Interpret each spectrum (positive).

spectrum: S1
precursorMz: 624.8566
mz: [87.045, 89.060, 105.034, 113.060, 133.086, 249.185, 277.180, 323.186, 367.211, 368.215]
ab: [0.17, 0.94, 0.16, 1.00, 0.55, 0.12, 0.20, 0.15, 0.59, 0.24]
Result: By mass alone: 89.060 C4H9O2+, 87.045 C4H7O2+. It comes off at 640 s.

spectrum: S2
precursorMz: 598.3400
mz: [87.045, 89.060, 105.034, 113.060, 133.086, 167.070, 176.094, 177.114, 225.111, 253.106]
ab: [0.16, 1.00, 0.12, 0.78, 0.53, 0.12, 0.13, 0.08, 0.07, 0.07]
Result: Tentative formulas, best first: C31H52NO8S+ (94% of fragment height); C34H48NO8+ (90% of fragment height); C27H52NO13+ (90% of fragment height). By mass alone: 89.060 C4H9O2+, 87.045 C4H7O2+. It comes off at 640 s.

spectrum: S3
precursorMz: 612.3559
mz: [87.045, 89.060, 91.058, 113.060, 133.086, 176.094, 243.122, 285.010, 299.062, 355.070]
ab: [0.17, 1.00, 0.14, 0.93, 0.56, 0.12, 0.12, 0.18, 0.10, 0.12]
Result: Tentative formulas, best first: C35H50NO8+ (92% of fragment height); C32H54NO8S+ (97% of fragment height). By mass alone: 89.060 C4H9O2+, 87.045 C4H7O2+. It comes off at 641 s.

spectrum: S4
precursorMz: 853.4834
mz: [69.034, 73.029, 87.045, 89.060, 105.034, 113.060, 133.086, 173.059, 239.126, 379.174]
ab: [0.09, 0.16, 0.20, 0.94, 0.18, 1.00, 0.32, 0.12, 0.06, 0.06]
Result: By mass alone: 89.060 C4H9O2+, 87.045 C4H7O2+, 73.029 C3H5O2+. It comes off at 641 s.

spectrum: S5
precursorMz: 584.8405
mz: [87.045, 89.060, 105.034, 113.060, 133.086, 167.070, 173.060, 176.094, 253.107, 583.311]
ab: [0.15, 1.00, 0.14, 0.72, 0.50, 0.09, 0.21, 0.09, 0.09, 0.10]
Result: By mass alone: 89.060 C4H9O2+, 87.045 C4H7O2+. It comes off at 641 s.

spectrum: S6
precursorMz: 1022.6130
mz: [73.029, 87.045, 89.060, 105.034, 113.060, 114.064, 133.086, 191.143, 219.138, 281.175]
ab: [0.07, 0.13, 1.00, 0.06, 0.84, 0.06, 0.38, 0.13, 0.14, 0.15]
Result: By mass alone: 89.060 C4H9O2+, 87.045 C4H7O2+, 73.029 C3H5O2+. It comes off at 641 s.

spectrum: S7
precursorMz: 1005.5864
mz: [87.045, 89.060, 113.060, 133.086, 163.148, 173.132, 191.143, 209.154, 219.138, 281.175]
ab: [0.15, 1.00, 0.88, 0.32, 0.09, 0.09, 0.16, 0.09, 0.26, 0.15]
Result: By mass alone: 89.060 C4H9O2+, 87.045 C4H7O2+. It comes off at 642 s.

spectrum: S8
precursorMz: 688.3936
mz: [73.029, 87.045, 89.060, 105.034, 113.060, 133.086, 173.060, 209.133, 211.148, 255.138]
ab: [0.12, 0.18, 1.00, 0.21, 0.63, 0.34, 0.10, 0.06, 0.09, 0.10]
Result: By mass alone: 89.060 C4H9O2+, 87.045 C4H7O2+, 73.029 C3H5O2+. It comes off at 642 s.

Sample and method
Source: Theonella swinhoei
Acquired on: Q Exactive
Sample metadata: strain: yellow chemotype
Project: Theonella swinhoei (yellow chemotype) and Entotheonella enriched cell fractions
